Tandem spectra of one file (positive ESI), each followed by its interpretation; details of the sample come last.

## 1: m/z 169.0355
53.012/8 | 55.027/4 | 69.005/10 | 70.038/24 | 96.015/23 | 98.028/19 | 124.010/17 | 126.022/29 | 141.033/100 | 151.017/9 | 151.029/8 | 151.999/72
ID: Composition C5H5N4O3+; not identified further. It comes off at 0.3 min.

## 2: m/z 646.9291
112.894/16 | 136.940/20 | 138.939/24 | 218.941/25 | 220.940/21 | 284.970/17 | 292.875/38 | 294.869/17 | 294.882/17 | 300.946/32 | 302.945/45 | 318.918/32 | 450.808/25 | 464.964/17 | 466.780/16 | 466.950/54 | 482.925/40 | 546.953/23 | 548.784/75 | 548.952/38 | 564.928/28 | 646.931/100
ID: Likely inorganic or metal-containing ion. (p = 0.80). It comes off at 0.4 min.

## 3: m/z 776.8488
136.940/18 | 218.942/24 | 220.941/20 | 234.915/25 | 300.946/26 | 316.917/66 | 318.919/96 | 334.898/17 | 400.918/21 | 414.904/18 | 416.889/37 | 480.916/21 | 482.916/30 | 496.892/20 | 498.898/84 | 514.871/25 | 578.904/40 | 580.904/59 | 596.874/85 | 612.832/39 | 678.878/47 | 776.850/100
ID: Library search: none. Formula: undetermined. Losses from the precursor: H3PO4 to 678.878. It comes off at 0.4 min.

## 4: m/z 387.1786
77.039/4 (C6H5+) | 93.070/2 | 105.071/78 (C8H9+) | 119.050/3 | 121.065/8 (C8H9O+) | 136.942/6 | 138.944/7 | 147.065/4 (C6H11O4+) | 160.901/4 | 207.020/4 | 222.984/5 | 267.115/6 (C21H15+ loss of CH12O6) | 305.071/3 | 305.112/4 | 387.183/100 (precursor)
ID: Tentatively Cc1ccc(C2OC3COC(c4ccc(C)cc4)OC3C(C(O)CO)O2)cc1 (C22H26O6, [M+H]+). (p = 0.62). It comes off at 0.5 min.
Chance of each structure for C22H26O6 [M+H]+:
  Cc1ccc(C2OC3COC(c4ccc(C)cc4)OC3C(C(O)CO)O2)cc1 (62%)
  Cc1ccccc1C1OC2COC(c3ccccc3C)OC2C(C(O)CO)O1 (3%)
  none of these (35%)

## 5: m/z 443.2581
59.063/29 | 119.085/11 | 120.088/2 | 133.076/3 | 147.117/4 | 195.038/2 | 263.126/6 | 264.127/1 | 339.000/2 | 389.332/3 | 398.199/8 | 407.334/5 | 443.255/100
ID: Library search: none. Formula: undetermined. Fragments with one fitting formula: 147.117 C11H15+, 133.076 C8H9N2+, 119.085 C9H11+. It comes off at 1.0 min.

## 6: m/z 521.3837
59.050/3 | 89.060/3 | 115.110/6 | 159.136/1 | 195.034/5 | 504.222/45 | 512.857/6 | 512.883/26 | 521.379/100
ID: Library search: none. Formula: undetermined. Fragments with one fitting formula: 89.060 C4H9O2+, 59.050 C3H7O+. It comes off at 1.1 min.

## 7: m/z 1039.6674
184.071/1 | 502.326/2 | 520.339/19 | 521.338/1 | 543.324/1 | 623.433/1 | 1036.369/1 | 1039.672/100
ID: Composition C52H101N2O14P2+; not identified further. This ion alone may not settle the call. It comes off at 1.4 min.

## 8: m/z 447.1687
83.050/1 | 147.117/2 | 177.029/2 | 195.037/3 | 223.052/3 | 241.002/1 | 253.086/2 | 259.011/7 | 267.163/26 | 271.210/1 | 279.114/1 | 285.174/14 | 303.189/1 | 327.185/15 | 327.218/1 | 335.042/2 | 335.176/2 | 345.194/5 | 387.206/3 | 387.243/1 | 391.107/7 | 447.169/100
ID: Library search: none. Formula: undetermined. Losses from the precursor: C4H8 to 391.107. Fragments with one fitting formula: 147.117 C11H15+. It comes off at 1.5 min.

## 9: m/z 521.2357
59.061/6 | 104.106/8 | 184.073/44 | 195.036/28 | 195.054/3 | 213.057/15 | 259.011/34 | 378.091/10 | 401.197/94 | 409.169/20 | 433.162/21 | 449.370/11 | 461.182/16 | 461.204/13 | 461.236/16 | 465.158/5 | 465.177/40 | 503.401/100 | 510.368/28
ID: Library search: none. Formula: undetermined. Losses from the precursor: C4H8 to 465.177. Fragments with one fitting formula: 104.106 C5H14NO+, 59.061 C2H7N2+. It comes off at 2.0 min.

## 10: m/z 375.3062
83.085/3 | 195.037/4 | 217.017/5 | 256.970/4 | 314.991/14 | 315.223/8 | 330.316/3 | 333.009/12 | 340.210/7 | 357.302/100 (C21H41O4+ loss of H2O) | 358.322/14 | 375.309/38 (precursor)
ID: C21H43O5+; most likely C21H42O5 as [M+H]+. No structure assigned. This scan alone may not settle the call. (p = 0.79). It comes off at 2.6 min.
Chance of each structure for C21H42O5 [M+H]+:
  [3-hydroxy-2,2-bis(hydroxymethyl)propyl] hexadecanoate, CCCCCCCCCCCCCCCC(=O)OCC(CO)(CO)CO (14%)
  none of these (86%)

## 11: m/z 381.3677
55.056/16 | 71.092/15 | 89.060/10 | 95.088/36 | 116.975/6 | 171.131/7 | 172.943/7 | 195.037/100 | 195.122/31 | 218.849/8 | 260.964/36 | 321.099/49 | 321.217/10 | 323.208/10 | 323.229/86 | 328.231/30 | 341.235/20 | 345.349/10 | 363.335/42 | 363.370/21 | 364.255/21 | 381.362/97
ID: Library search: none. Formula: undetermined. Losses from the precursor: 2 H2O to 345.349. Fragments with one fitting formula: 89.060 C4H9O2+. It comes off at 3.3 min.

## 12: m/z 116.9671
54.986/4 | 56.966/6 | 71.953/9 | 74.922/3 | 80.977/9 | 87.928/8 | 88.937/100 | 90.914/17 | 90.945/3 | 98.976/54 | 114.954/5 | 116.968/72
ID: Likely inorganic or metal-containing ion. (p = 0.80). It comes off at 3.7 min.

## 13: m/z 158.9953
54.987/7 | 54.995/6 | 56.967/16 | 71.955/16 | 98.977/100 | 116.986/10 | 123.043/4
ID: Likely inorganic or metal-containing ion. (p = 0.80). It comes off at 4.1 min.

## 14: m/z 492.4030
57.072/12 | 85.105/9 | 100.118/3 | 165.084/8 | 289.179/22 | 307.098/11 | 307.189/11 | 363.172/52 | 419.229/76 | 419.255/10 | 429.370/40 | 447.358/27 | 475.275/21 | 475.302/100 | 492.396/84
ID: Tentative composition C30H54NO4+. This ion alone may not settle the call. It comes off at 5.6 min.

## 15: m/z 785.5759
184.073/10 (C5H15NO4P+) | 185.076/3 | 186.078/2 | 542.488/1 | 666.480/2 | 725.553/12 (C42H78O7P+ loss of CH4N2O) | 785.577/100 (precursor)
ID: Tentative composition C43H82N2O8P+. It comes off at 6.0 min.

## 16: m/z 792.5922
184.074/50 (C5H15NO4P+) | 185.077/2 | 651.526/3 | 758.566/66 (C46H79O6P+•) | 759.570/50 | 782.568/4 | 783.570/7 | 784.573/6 | 785.583/2 | 792.587/100 (precursor)
ID: Likely the lipid PC O-38:6 (C46H82NO7P, [M+H]+). (p = 0.87). It comes off at 6.4 min.

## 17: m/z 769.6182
184.073/100 (C5H15NO4P+) | 185.076/8 | 579.535/4 | 580.536/22 | 597.492/8 | 626.519/6 | 627.512/4 | 628.526/26 | 710.469/5 | 721.471/10 | 731.608/5 (C41H84N2O6P+ loss of C3H2) | 732.605/7 | 746.579/3 | 751.614/3 | 753.587/4 | 754.589/5 | 758.562/66 | 759.564/8 | 760.568/6 | 761.574/5
ID: Tentative composition C44H86N2O6P+. (p = 0.53). It comes off at 6.6 min.

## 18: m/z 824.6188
184.073/21 (C5H15NO4P+) | 766.572/92 (C44H81NO7P+ loss of C3H6O) | 824.608/100 (precursor)
ID: Tentative composition C47H87NO8P+. This scan alone may not settle the call. (p = 0.70). It comes off at 6.8 min.

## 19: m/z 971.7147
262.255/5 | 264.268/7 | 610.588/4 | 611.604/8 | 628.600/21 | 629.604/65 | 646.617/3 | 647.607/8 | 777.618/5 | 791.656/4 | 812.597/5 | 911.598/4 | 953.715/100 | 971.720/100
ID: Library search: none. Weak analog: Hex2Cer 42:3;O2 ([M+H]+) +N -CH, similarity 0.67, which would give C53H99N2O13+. Formula: undetermined. It comes off at 7.3 min.

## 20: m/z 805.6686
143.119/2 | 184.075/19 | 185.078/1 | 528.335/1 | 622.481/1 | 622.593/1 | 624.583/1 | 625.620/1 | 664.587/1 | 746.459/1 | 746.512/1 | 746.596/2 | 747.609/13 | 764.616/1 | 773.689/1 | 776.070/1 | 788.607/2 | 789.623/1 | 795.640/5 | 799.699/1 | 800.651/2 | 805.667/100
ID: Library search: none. Formula: undetermined. Losses from the precursor: C3H9N to 746.596. Fragments with one fitting formula: 143.119 C7H15N2O+. It comes off at 7.7 min.

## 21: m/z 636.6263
250.252/7 (C17H32N+) | 264.268/30 (C18H34N+) | 282.278/4 (C18H36NO+) | 600.604/8 (C41H78NO+ loss of 2 H2O) | 618.615/100 (C41H80NO2+ loss of H2O) | 636.628/25 (precursor)
ID: A weak lead: Cer 41:1;O2, C41H81NO3, [M+H]+. (p = 0.55). It comes off at 8.8 min.

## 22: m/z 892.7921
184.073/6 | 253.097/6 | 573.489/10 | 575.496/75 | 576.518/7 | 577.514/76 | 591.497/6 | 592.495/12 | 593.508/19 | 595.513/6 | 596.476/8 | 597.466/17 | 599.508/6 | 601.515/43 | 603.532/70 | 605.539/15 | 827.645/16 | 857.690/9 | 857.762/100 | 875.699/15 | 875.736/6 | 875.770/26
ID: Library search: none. Formula: undetermined. Losses from the precursor: NH3 to 875.770, H2O + NH3 to 857.762. It comes off at 9.5 min.

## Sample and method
Species: Homo sapiens
Method: positive mode
Clinical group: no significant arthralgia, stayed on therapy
Treatment: aromatase inhibitor therapy
Time: 3 months
Material: serum
Data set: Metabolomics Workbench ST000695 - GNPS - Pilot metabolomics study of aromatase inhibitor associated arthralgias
